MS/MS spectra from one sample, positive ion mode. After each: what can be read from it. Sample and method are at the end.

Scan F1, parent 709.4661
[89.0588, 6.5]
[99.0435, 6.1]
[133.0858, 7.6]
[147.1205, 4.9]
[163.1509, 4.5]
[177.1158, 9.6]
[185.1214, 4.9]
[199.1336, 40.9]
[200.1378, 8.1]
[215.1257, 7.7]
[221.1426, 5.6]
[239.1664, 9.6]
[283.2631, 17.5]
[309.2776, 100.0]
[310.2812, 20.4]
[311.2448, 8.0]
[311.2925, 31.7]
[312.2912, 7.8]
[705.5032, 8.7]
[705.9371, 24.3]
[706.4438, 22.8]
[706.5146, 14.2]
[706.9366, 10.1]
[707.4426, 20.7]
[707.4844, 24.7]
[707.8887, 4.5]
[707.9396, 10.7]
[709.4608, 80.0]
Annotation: By mass alone: 133.0858 C6H13O3+, 89.0588 C4H9O2+. No formula scored well. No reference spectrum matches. Elutes at 461 s.

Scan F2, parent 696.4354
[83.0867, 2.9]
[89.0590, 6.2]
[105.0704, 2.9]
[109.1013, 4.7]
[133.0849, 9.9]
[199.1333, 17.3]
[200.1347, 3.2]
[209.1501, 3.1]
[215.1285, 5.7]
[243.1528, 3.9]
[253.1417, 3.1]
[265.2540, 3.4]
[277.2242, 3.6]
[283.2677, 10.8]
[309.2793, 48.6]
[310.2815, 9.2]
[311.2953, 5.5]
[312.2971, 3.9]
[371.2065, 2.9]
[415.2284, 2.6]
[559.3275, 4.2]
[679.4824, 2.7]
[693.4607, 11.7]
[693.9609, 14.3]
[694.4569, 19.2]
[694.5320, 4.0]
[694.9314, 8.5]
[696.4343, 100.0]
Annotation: By mass alone: 109.1013 C8H13+, 105.0704 C8H9+, 89.0590 C4H9O2+. No formula scored well. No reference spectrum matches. Elutes at 462 s.

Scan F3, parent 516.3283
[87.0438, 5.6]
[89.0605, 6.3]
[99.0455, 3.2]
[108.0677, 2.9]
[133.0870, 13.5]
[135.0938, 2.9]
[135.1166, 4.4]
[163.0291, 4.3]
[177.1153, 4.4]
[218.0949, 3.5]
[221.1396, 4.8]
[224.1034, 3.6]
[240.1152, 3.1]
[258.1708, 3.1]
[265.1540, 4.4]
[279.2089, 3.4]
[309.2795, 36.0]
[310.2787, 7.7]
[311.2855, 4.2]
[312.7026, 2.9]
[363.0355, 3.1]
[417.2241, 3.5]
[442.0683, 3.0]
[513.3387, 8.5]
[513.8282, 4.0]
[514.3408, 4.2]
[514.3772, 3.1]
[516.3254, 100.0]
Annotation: By mass alone: 135.1166 C10H15+, 87.0438 C4H7O2+. No formula scored well. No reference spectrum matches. Elutes at 438 s.

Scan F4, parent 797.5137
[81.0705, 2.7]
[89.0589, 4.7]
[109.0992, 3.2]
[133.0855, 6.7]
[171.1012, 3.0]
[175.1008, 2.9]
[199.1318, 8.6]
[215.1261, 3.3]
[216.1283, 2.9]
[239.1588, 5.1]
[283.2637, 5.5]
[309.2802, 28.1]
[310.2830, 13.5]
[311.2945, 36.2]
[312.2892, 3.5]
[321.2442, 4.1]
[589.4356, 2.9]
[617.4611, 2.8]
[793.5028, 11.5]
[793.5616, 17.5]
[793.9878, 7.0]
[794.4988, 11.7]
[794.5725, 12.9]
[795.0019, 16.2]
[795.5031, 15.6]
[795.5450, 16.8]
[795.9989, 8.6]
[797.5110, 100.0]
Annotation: By mass alone: 171.1012 C9H15O3+, 89.0589 C4H9O2+. No formula scored well. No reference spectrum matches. Elutes at 457 s.

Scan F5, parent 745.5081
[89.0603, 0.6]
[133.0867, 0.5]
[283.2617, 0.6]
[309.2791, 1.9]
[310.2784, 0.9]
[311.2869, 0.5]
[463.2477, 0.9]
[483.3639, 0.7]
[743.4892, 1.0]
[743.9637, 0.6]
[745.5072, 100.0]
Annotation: Best ion formula, uncertain: C38H74NaO12+. Elutes at 447 s.

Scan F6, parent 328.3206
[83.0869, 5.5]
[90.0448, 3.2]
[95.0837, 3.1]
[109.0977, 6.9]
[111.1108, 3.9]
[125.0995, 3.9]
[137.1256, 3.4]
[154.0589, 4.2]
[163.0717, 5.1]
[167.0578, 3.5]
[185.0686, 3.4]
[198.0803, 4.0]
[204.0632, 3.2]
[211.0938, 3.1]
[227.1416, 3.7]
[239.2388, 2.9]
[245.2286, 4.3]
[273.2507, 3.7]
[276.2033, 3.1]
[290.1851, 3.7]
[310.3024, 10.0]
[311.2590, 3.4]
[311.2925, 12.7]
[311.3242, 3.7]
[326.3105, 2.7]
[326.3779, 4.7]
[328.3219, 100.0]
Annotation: Ion formula C20H42NO2+; adduct and structure open. Elutes at 435 s.

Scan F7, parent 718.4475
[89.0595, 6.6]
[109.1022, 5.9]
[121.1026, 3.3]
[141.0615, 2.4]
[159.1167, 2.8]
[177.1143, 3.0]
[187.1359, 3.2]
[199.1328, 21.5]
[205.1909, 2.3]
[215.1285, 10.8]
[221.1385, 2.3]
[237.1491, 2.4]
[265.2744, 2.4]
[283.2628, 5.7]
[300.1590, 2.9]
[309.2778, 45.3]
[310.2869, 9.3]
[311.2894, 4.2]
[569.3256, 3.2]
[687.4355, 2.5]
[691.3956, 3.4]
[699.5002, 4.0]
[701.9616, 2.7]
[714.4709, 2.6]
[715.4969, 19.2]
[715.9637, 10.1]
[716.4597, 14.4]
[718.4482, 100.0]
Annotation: By mass alone: 159.1167 C12H15+, 89.0595 C4H9O2+. No formula scored well. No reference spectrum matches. Elutes at 463 s.

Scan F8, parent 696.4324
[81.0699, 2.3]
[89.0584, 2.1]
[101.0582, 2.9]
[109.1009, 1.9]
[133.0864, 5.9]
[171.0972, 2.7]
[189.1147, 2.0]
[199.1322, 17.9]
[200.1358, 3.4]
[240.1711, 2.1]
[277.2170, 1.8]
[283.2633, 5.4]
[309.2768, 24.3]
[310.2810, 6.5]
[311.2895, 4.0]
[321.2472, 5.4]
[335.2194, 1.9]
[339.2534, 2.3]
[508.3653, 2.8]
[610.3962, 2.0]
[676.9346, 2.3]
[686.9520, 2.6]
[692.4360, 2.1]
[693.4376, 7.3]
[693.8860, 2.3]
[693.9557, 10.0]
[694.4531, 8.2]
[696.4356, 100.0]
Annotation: By mass alone: 133.0864 C6H13O3+, 109.1009 C8H13+, 81.0699 C6H9+. No formula scored well. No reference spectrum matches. Elutes at 463 s.

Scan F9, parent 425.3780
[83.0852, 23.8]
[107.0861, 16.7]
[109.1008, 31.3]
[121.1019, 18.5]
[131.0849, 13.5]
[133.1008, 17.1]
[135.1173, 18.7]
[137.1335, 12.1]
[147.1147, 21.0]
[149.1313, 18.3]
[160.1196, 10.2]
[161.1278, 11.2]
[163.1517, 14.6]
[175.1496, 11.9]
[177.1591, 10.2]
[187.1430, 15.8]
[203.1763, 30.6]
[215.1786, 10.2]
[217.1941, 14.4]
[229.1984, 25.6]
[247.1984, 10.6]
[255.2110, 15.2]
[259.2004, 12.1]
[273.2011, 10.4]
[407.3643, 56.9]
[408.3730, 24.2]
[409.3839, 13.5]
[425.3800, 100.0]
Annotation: By mass alone: 135.1173 C10H15+, 133.1008 C10H13+, 131.0849 C10H11+, 109.1008 C8H13+, 83.0852 C6H11+. No formula scored well. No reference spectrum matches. Elutes at 463 s.

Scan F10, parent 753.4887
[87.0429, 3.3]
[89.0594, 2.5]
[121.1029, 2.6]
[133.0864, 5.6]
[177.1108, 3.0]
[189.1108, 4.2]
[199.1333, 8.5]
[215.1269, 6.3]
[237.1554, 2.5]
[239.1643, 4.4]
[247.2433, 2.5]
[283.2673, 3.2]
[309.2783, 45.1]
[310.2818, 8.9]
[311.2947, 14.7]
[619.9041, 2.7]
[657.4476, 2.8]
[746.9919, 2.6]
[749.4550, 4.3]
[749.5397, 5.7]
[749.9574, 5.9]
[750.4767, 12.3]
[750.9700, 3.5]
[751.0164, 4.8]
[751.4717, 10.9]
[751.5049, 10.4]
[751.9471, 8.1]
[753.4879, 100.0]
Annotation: By mass alone: 133.0864 C6H13O3+, 89.0594 C4H9O2+. No formula scored well. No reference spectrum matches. Elutes at 461 s.

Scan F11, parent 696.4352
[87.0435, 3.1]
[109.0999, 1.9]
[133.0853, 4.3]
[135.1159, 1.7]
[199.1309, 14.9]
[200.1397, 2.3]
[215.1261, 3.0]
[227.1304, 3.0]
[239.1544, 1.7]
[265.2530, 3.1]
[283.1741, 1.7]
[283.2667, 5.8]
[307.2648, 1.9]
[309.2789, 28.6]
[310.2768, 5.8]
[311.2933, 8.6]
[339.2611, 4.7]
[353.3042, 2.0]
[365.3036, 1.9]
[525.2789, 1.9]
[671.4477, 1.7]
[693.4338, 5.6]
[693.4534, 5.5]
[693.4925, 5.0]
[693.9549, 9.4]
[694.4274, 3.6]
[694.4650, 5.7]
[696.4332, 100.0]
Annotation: By mass alone: 135.1159 C10H15+, 87.0435 C4H7O2+. No formula scored well. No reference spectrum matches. Elutes at 462 s.

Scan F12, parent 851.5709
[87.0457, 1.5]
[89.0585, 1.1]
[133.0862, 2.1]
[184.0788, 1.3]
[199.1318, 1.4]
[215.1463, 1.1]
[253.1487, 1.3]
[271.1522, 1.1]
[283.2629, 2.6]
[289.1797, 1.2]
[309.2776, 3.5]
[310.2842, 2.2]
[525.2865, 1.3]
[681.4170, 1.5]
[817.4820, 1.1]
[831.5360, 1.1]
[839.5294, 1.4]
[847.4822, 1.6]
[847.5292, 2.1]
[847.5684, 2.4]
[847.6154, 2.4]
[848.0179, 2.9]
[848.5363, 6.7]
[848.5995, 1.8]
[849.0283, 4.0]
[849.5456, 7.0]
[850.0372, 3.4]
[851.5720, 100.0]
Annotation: Best ion formula, uncertain: C42H84NaO15+. This ion alone may not settle the call. Elutes at 437 s.

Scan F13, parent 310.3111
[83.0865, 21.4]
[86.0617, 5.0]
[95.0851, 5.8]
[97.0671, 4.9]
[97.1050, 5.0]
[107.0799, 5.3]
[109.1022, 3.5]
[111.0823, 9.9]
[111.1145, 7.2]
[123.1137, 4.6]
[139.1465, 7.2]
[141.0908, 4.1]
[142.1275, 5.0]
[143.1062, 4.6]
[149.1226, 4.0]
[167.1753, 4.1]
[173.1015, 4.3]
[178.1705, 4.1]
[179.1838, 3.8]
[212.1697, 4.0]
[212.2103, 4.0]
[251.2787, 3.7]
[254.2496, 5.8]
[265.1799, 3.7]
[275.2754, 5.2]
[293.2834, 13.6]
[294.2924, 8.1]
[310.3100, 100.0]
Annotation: Best ion formula, uncertain: C20H40NO+. Elutes at 459 s.

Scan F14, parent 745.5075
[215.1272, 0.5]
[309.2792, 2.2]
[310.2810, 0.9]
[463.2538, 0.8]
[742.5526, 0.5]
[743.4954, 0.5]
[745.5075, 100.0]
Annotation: Best ion formula, uncertain: C38H74NaO12+. (p = 0.63). Elutes at 445 s.
Peaks:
  745.5075 = C38H74NaO12+ precursor
  463.2538 = C22H39O10+
  309.2792 = C20H37O2+
  215.1272 = C11H19O4+
Ranked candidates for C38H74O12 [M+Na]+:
  CCCCCCCCC=CCCCCCCCC(=O)OCCOCCOCCOCCOCCOCCOCCOCCOCCOCCO (in silico), p=22%
  none of these, p=78%

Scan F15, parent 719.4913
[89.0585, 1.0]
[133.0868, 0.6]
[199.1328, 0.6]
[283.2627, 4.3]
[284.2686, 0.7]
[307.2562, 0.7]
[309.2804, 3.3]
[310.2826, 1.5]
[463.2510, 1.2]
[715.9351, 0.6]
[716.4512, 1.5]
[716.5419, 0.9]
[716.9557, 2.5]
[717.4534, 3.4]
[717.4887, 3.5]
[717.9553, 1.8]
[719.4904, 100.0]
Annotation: Best ion formula, uncertain: C36H72NaO12+. This scan alone may not settle the call. Elutes at 438 s.

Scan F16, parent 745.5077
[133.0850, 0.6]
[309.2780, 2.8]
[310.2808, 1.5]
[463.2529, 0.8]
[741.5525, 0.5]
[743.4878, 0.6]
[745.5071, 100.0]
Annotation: Best ion formula, uncertain: C38H74NaO12+. (p = 0.63). Elutes at 446 s.
Peaks:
  745.5071 = C38H74NaO12+ precursor
  463.2529 = C22H39O10+
  309.2780 = C20H37O2+
  133.0850 = C6H13O3+
Ranked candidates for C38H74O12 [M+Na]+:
  CCCCCCCCC=CCCCCCCCC(=O)OCCOCCOCCOCCOCCOCCOCCOCCOCCOCCO (in silico), p=22%
  none of these, p=78%

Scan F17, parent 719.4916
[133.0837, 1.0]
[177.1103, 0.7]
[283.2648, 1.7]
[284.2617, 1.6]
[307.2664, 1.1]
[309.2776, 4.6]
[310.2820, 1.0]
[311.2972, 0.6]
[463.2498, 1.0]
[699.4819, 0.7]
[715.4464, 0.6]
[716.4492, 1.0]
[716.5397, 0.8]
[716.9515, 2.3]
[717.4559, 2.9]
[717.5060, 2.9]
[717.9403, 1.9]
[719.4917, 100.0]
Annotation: Best ion formula, uncertain: C36H72NaO12+. This scan alone may not settle the call. Elutes at 439 s.

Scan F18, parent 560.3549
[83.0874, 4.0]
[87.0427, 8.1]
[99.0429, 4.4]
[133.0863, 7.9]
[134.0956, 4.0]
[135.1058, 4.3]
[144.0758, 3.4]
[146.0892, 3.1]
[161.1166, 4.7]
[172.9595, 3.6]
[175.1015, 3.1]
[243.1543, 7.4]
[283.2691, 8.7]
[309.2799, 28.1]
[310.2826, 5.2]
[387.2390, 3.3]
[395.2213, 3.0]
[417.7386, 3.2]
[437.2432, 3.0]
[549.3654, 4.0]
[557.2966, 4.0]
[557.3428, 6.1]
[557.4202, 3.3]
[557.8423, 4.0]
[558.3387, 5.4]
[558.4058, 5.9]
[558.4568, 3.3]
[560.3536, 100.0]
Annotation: By mass alone: 144.0758 C5H10N3O2+, 134.0956 C9H12N+, 133.0863 C6H13O3+. No formula scored well. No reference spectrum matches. Elutes at 436 s.

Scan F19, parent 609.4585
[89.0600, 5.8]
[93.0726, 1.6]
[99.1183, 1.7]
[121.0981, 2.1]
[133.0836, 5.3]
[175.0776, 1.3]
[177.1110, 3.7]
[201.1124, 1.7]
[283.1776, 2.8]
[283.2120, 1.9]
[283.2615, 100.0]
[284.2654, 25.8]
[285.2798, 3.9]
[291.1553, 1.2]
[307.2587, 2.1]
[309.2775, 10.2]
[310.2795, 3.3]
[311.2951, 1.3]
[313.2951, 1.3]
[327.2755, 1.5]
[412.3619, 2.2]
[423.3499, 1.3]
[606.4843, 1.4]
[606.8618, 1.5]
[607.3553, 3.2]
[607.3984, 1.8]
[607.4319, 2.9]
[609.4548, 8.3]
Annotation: Best ion formula, uncertain: C32H65O10+. This scan alone may not settle the call. (p = 0.81). Elutes at 441 s.
Peaks:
  609.4548 = C32H65O10+ precursor
  309.2775 = C20H37O2+
  283.2615 = C18H35O2+
  89.0600 = C4H9O2+
Ranked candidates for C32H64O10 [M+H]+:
  CCCCCCCCCCCCCCCC(=O)OCCOCCOCCOCCOCCOCCOCCOCCO, p=15%
  none of these, p=85%
